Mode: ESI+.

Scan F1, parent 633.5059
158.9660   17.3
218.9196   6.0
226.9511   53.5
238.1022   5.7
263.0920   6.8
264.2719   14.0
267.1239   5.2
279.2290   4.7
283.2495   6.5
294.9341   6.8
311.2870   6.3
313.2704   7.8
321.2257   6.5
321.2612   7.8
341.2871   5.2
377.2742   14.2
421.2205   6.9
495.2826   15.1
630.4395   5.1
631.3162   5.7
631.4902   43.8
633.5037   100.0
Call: Tentative composition C34H69N2O8+. This scan alone may not settle the call. Observed at 585 s.

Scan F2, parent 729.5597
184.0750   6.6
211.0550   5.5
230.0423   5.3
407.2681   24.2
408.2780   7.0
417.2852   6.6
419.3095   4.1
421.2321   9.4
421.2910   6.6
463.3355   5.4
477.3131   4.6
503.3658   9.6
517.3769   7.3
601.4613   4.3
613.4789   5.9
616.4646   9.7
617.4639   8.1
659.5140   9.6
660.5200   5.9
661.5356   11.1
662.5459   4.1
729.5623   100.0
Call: Formula: undetermined. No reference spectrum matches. Observed at 574 s.

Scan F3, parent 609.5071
95.0840   14.8 [C7H11+]
107.0876   12.0
109.1008   15.1 [C8H13+]
153.1282   40.3 [C10H17O+]
169.1547   18.8
183.1345   32.9
184.1358   12.9
239.2347   10.5 [C16H31O+]
251.2379   31.6 [C17H31O+]
261.2128   17.2
279.2277   41.6
280.2322   13.3
283.2552   17.0
313.2182   11.0 [C21H29O2+]
313.2711   100.0 [C19H37O3+]
314.2722   19.0
353.2688   24.6 [C21H37O4+]
421.2392   23.2
591.4994   27.5 [C37H67O5+]
592.4999   14.5
606.4263   12.8
606.4849   22.7
Call: Tentative composition C37H69O6+. Observed at 557 s.

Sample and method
Source given for the study: animalia
Mass spectrometer: maXis
Preparation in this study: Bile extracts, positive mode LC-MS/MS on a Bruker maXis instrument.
Method: positive mode LC-MS/MS, maXis
Material: bile
Dataset: Bile Extracts from over 1600 animals Positive mode
